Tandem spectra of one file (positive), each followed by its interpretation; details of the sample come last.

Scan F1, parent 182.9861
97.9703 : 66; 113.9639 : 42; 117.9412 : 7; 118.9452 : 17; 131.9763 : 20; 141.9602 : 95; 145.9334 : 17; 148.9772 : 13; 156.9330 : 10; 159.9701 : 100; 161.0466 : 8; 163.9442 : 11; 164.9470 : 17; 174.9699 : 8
Reads as inorganic or metal-containing ion. It comes off at 1.3 min.

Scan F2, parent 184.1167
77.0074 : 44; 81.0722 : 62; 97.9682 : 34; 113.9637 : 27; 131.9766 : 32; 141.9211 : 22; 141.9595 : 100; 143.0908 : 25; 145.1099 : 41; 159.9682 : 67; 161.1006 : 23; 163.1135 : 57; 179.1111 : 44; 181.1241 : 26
Unassigned. It comes off at 4.9 min.

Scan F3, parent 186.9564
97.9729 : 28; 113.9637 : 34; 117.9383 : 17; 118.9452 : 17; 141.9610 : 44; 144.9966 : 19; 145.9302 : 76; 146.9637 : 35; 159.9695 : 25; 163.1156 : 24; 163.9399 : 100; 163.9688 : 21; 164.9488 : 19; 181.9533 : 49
Reads as inorganic or metal-containing ion. It comes off at 0.6 min.

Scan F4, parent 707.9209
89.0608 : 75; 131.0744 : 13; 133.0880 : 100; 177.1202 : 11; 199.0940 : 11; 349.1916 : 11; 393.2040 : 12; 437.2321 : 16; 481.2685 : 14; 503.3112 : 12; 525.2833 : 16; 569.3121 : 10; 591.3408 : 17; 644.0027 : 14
No annotation. It comes off at 5.2 min.

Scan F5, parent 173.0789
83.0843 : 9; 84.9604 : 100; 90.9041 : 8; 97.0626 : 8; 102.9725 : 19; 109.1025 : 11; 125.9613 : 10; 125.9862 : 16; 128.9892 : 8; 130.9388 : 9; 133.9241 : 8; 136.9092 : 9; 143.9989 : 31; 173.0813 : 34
Reads as inorganic or metal-containing ion. A better scan would help confirm this. It comes off at 0.7 min.

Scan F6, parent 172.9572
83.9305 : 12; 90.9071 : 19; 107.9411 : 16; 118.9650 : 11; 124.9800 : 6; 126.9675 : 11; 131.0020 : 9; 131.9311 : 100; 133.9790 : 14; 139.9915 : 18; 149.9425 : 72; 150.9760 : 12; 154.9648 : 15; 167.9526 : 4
Reads as inorganic or metal-containing ion. It comes off at 9.8 min.

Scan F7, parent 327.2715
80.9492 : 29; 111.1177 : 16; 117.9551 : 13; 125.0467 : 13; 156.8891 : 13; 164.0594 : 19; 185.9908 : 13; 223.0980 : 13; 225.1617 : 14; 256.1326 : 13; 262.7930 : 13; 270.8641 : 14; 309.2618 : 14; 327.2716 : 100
Neutral losses: H2O to 309.2618. It comes off at 9.4 min.

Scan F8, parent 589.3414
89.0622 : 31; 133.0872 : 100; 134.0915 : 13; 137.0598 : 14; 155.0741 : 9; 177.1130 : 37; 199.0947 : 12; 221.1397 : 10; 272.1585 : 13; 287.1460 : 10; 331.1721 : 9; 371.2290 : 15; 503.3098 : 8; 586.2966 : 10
No annotation. It comes off at 4.9 min.

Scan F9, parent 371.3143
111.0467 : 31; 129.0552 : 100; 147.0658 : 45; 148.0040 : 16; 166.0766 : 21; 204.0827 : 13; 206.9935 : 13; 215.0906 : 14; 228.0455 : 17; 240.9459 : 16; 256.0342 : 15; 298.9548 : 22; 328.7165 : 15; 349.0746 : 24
Ion formula C22H43O4+; adduct and structure open. A better scan would help confirm this. Some main peaks are unassigned, so the spectrum may be mixed. It comes off at 3.3 min.

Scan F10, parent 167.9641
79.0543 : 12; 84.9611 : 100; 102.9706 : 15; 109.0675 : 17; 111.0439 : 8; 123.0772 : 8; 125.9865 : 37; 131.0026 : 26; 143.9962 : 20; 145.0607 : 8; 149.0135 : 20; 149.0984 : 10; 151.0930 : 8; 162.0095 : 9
Reads as calcium adduct ion (CaC4H3N3Cl+). It comes off at 4.1 min.

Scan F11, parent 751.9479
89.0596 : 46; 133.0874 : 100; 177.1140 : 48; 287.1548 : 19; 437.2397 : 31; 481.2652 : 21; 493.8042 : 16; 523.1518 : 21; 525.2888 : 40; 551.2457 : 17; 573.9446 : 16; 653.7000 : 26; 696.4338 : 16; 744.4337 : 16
No annotation. It comes off at 5.3 min.

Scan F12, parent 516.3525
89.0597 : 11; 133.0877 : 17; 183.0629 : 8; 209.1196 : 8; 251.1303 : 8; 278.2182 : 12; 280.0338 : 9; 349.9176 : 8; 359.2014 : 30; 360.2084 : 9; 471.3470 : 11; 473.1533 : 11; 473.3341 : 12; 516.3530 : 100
Unknown. It comes off at 9.4 min.

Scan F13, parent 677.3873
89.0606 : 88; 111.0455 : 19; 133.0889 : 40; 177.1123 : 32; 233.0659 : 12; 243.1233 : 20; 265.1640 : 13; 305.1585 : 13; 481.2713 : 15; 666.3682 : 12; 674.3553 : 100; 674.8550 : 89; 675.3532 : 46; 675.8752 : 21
No confident match or formula. It comes off at 5.1 min.

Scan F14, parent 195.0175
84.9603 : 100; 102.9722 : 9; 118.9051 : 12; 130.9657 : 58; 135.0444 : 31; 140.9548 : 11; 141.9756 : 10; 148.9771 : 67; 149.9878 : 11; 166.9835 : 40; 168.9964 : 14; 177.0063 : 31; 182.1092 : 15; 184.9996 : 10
Reads as inorganic or metal-containing ion. It comes off at 2.3 min.

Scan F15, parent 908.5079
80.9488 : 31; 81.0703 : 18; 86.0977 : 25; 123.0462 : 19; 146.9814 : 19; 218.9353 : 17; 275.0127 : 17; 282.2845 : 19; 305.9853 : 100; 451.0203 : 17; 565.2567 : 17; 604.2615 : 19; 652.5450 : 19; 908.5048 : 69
Not annotated. It comes off at 12.2 min.

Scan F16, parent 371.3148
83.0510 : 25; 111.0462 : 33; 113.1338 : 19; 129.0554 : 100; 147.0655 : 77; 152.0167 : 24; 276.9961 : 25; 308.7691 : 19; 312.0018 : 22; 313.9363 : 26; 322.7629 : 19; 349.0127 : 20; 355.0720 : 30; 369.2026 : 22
Best ion formula, uncertain: C22H43O4+. Some main peaks are unassigned, so the spectrum may be mixed. It comes off at 5.7 min.

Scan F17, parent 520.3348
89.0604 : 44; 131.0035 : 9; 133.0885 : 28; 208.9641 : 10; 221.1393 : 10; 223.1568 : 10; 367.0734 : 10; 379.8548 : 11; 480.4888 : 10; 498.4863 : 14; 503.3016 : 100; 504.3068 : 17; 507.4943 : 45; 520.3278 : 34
Best ion formula, uncertain: C22H50NO12+. It comes off at 4.2 min.

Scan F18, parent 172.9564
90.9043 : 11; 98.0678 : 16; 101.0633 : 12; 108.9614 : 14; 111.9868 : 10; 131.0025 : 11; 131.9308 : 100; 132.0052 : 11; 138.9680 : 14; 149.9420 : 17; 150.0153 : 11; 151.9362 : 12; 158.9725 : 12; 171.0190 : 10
Reads as inorganic or metal-containing ion. It comes off at 9.0 min.

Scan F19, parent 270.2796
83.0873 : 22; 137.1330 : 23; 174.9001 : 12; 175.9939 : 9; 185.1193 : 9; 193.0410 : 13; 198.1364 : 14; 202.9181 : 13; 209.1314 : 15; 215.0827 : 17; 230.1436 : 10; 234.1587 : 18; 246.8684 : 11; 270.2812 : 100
Best ion formula, uncertain: C17H36NO+. It comes off at 10.4 min.

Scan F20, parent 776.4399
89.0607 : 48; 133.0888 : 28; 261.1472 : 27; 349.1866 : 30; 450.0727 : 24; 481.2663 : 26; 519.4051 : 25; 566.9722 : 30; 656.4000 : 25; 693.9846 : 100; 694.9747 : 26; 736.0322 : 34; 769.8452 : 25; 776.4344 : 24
No confident match or formula. It comes off at 5.3 min.

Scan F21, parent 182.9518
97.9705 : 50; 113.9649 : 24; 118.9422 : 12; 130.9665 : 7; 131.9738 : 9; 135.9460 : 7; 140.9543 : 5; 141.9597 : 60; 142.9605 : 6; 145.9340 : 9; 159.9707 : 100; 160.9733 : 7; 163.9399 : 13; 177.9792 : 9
Reads as inorganic or metal-containing ion. It comes off at 0.7 min.

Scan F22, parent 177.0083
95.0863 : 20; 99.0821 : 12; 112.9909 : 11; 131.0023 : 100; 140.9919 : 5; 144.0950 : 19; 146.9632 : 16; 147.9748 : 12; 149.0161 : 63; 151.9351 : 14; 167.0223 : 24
Reads as metal adduct ion. It comes off at 8.6 min.

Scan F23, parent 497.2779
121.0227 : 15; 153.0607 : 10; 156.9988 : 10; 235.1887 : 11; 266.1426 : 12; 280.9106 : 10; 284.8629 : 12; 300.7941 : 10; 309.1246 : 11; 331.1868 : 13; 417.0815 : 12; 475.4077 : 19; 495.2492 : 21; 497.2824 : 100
Best ion formula, uncertain: C28H43NaO4P+. This ion alone may not settle the call. It comes off at 10.3 min.

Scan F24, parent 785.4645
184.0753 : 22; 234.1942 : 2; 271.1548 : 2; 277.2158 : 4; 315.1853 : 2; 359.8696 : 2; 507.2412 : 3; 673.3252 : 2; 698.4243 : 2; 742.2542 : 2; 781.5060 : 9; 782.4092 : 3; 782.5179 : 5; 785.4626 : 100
No confident match or formula. It comes off at 9.2 min.

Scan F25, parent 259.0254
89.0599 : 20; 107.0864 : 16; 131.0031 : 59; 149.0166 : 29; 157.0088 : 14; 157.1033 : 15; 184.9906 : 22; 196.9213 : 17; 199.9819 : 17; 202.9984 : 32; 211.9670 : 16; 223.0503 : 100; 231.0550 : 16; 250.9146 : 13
Neutral losses: HCl to 223.0503. It comes off at 2.4 min.

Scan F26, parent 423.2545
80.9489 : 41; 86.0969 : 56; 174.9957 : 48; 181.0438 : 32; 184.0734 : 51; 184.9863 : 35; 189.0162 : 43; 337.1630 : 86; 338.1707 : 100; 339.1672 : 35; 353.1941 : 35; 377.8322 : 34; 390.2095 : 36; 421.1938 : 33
Unassigned. It comes off at 11.7 min.

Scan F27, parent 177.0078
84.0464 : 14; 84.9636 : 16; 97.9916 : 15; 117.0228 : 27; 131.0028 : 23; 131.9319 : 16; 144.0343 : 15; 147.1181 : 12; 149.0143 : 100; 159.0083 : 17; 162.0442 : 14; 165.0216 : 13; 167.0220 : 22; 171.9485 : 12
Neutral losses: CO to 149.0143, CH2O2 to 131.0028. It comes off at 7.8 min.

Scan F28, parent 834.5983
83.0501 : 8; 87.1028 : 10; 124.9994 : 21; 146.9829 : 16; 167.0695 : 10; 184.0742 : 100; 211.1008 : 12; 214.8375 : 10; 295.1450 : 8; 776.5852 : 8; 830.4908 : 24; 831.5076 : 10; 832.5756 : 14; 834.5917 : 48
Ion C48H85NO8P+, likely [M+H]+ of C48H84NO8P; structure open. Likely class: Glycerophospholipids. It comes off at 12.1 min.
Peak formulas, by exact mass: 211.1008: C14H13NO+•; 184.0742: C5H15NO4P+; 83.0501: C5H7O+

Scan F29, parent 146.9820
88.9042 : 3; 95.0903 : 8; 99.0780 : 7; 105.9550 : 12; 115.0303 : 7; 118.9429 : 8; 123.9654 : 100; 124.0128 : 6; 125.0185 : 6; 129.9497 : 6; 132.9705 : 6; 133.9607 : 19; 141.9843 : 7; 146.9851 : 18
Reads as inorganic or metal-containing ion. It comes off at 4.3 min.

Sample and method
Organism or sample type: Mus musculus
Instrument: maXis 4G
Dose: 10x dilution
Extract: methanol
Material: peripheral blood plasma
Setting: specific-pathogen-free
Project: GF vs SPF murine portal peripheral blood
